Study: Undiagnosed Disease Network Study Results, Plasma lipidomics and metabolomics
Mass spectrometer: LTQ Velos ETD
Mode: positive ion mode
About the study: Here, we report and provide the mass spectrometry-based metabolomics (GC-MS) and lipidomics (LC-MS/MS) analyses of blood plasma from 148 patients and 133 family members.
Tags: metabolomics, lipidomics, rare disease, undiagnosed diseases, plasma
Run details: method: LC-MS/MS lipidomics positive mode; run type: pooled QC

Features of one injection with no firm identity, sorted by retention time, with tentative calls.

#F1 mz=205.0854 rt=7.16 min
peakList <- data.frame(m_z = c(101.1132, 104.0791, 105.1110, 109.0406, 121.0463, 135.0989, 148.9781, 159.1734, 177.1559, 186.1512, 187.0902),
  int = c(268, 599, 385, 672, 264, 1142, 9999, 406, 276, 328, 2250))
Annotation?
Best ion formula, uncertain: C12H13O3+. This scan alone may not settle the call. Some main peaks are unassigned, so the spectrum may be mixed.

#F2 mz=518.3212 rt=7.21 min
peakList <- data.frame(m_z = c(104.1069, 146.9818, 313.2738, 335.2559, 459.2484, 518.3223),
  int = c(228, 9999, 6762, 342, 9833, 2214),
  assignment = c(NA, "C2H5NaO4P+", "C19H37O3+", NA, "C21H41NaO7P+ (C3H9N lost)", "C24H50NNaO7P+ (precursor)"))
Best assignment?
Tentatively the lipid LPC 16:0 (C24H50NO7P, [M+Na]+).

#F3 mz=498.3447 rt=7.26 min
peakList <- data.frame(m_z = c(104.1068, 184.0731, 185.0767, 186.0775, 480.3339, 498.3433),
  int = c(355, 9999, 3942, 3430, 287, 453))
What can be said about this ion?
Ion formula C24H51NO7P+; adduct and structure open. Likely class: Glycerophospholipids. What was isolated is the M+2 isotope of that ion.

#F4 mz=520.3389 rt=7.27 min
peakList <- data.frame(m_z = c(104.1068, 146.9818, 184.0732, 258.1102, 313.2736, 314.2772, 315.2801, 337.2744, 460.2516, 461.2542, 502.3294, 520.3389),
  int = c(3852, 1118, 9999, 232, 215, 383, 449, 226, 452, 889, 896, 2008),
  assignment = c("C5H14NO+", NA, "C5H15NO4P+", NA, NA, NA, NA, NA, NA, NA, "C26H49NO6P+ (H2O lost)", "C26H51NO7P+ (precursor)"))
Annotation?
Tentatively the lipid LPC 18:2 (C26H50NO7P, [M+H]+).

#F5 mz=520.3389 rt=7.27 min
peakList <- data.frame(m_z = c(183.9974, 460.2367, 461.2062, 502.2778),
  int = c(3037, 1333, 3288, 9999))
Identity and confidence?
Ion formula C26H51NO7P+; adduct and structure open. This scan alone may not settle the call. Some main peaks are unassigned, so the spectrum may be mixed.

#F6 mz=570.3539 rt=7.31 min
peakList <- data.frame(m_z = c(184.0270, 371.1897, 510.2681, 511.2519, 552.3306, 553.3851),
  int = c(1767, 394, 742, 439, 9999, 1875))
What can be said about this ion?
Ion formula C30H53NO7P+; adduct and structure open. This scan alone may not settle the call. Some main peaks are unassigned, so the spectrum may be mixed.

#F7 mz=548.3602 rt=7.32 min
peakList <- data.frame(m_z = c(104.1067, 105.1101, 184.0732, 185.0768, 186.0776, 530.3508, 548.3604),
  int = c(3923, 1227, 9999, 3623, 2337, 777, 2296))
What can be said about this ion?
Tentatively the lipid LPC 20:3 (C28H52NO7P, [M+H]+). What was isolated is the M+2 isotope of that ion.

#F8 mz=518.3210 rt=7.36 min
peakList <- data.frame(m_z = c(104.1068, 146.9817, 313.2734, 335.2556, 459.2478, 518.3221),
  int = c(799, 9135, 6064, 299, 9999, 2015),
  assignment = c("C5H14NO+", "C2H5NaO4P+", "C19H37O3+", NA, "C21H41NaO7P+ (C3H9N lost)", "C24H50NNaO7P+ (precursor)"))
Which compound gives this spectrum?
Tentatively the lipid LPC 16:0 (C24H50NO7P, [M+Na]+).

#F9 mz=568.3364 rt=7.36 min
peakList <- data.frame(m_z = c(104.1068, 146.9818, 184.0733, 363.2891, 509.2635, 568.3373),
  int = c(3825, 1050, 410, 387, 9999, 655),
  assignment = c("C5H14NO+", "C2H5NaO4P+", NA, NA, "C25H43NaO7P+ (C3H9N lost)", "C28H52NNaO7P+ (precursor)"))
Identity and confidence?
Likely formula C28H52NO7P ([M+Na]+, ion C28H52NNaO7P+). Likely class: Glycerophospholipids.

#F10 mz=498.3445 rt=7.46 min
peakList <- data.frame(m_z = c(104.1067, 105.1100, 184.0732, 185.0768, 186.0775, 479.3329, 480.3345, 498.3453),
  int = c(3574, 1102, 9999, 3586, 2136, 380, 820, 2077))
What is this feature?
Ion formula C24H51NO7P+; adduct and structure open. Likely class: Glycerophospholipids. What was isolated is the M+2 isotope of that ion.

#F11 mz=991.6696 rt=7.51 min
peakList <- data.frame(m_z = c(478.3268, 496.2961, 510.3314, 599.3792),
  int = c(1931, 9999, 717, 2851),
  assignment = c("C24H49NO6P+", NA, NA, NA))
Annotation?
Ion formula C48H101N2O14P2+; adduct and structure open. This scan alone may not settle the call.

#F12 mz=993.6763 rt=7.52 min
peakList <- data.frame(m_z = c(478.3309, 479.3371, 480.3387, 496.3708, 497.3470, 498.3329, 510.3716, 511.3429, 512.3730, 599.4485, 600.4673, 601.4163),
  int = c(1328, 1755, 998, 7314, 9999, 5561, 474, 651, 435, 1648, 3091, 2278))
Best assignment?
Best ion formula, uncertain: C48H101N2O14P2+. What was isolated is the M+2 isotope of that ion.

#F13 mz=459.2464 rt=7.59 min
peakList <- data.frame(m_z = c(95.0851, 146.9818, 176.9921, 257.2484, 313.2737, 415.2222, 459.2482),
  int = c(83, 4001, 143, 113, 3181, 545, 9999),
  assignment = c(NA, "C2H5NaO4P+", NA, NA, "C19H37O3+", NA, "C21H41NaO7P+ (precursor)"))
Annotation?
[M+Na]+ of C21H41O7P; a weak lead is C=COP(=O)(O)OCC(O)COC(=O)CCCCCCCCCCCCCCC or something close to it. Likely class: Glycerophospholipids.
Candidates for C21H41O7P [M+Na]+, with the chance of each: C=COP(=O)(O)OCC(O)COC(=O)CCCCCCCCCCCCCCC (25%); CCCCCCCCCCCCCCCC(=O)OCC(O)COP1(=O)OCCO1 (in silico) (10%); none of these (65%)

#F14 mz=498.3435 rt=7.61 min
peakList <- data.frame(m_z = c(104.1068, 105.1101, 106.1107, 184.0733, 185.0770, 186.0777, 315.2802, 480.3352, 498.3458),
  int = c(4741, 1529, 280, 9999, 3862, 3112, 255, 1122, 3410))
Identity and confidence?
Best ion formula, uncertain: C24H51NO7P+. What was isolated is the M+2 isotope of that ion.

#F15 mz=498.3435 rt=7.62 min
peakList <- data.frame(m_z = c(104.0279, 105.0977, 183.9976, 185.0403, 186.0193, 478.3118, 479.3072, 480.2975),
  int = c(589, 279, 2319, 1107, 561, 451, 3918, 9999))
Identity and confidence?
Best ion formula, uncertain: C27H48NO7+. This scan alone may not settle the call. Some main peaks are unassigned, so the spectrum may be mixed.

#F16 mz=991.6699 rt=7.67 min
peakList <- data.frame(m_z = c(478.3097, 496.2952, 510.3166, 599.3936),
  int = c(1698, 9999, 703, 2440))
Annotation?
Ion formula C48H101N2O14P2+; adduct and structure open. This scan alone may not settle the call.

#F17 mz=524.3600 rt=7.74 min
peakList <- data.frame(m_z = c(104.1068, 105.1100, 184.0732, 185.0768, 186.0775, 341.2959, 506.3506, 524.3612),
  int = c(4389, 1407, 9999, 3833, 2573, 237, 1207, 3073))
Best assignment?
Ion formula C26H53NO7P+; adduct and structure open. Likely class: Glycerophospholipids. What was isolated is the M+2 isotope of that ion.

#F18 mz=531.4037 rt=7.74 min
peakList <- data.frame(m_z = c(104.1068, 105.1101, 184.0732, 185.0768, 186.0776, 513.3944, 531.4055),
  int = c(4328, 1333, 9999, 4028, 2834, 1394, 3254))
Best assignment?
Neutral losses: H2O to 513.3944. Fragments with one fitting formula: 104.1068 C5H14NO+. Possible markers: 104.1068 (choline). Formula: undetermined. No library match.

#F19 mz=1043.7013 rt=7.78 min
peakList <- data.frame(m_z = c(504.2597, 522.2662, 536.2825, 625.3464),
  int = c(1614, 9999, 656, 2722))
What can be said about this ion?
Ion formula C52H105N2O14P2+; adduct and structure open. This scan alone may not settle the call. Some main peaks are unassigned, so the spectrum may be mixed.

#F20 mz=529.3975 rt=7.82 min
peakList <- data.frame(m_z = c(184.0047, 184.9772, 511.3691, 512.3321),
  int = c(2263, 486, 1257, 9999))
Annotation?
Best ion formula, uncertain: C32H53N2O4+. This scan alone may not settle the call. Some main peaks are unassigned, so the spectrum may be mixed.

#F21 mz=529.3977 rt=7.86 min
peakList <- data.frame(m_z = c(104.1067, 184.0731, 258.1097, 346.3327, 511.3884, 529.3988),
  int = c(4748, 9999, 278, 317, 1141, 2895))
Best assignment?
Neutral losses: H2O to 511.3884. Candidate ion formulas, none certain: C32H53N2O4+, score 0.77; C25H58N2O7P+, score 0.21. The first would be C32H52N2O4 as [M+H]+. Under C32H53N2O4+: assigned ions: 511.3884 C32H51N2O3+, 104.1067 C5H14NO+. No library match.

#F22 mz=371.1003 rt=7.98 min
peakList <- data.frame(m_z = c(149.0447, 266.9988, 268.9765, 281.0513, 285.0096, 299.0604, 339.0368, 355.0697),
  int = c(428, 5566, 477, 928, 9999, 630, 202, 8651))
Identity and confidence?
Reads as siloxane background ion. This scan alone may not settle the call.

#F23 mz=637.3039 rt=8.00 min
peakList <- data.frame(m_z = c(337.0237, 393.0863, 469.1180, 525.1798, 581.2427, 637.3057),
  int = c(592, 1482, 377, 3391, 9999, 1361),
  assignment = c("C11H15O8P2+", "C15H23O8P2+", NA, "C25H35O8P2+", "C29H43O8P2+ (C4H8 lost)", "C33H51O8P2+ (precursor)"))
Annotation?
Best ion formula, uncertain: C33H51O8P2+. This ion alone may not settle the call.

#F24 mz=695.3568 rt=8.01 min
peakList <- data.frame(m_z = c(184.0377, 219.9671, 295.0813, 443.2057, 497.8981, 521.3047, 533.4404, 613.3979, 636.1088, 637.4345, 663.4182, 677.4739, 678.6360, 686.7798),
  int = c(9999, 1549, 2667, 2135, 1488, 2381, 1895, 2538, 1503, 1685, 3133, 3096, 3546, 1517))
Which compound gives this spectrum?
Best ion formula, uncertain: C35H57N2O8P2+. This ion alone may not settle the call.

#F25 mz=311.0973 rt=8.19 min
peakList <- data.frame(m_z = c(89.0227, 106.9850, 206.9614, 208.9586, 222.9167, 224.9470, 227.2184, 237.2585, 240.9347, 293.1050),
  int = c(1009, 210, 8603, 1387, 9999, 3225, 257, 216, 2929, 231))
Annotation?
Reads as siloxane background ion. This scan alone may not settle the call.

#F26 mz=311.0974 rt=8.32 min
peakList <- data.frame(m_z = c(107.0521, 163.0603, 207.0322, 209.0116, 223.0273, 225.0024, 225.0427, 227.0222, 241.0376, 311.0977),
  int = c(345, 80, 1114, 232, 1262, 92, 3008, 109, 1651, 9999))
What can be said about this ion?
Reads as siloxane background ion.

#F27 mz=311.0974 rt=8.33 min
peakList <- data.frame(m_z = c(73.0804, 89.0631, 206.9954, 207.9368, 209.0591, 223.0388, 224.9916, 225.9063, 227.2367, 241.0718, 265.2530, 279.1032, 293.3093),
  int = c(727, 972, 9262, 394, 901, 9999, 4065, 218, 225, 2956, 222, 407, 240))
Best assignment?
Reads as siloxane background ion. This scan alone may not settle the call.

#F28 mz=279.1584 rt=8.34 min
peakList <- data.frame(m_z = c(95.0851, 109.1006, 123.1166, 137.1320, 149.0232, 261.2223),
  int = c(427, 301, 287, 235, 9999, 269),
  assignment = c("C7H11+", NA, NA, NA, "C8H5O3+", NA))
Identity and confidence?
[M+H]+ of C16H22O4; a weak lead is Dibutyl phthalate, CCCCOC(=O)c1ccccc1C(=O)OCCCC or something close to it. Likely class: Benzene and substituted derivatives.
Candidates for C16H22O4 [M+H]+, with the chance of each: Dibutyl phthalate, CCCCOC(=O)c1ccccc1C(=O)OCCCC (52%); Diisobutyl phthalate, CC(C)COC(=O)c1ccccc1C(=O)OCC(C)C (7%); MEHP, CCCCC(CC)COC(=O)c1ccccc1C(=O)O (5%); none of these (36%)

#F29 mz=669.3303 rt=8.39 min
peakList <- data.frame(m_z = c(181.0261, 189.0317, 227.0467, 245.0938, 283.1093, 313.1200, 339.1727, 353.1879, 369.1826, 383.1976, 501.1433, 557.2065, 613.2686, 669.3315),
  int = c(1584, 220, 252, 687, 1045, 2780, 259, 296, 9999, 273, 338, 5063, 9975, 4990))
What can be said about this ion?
Neutral losses: C4H8 to 613.2686. Candidate ion formulas, none certain: C41H46N2NaO5+, score 0.11. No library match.
